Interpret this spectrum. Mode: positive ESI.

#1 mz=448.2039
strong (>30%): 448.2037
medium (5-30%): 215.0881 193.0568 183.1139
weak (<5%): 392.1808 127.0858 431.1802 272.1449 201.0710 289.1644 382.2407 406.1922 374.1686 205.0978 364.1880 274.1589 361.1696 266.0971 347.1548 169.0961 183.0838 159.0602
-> Mass differences fit C2H2O to 406.1922. tR 2.3 min.

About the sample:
Species: Homo sapiens
Mass spectrometer: maXis impact HD
Extract: 90% ethanol-water
Material: stool (fecal swab)
Method: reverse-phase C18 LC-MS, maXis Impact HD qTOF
Title: American Gut Phase 1 - Metabolomics
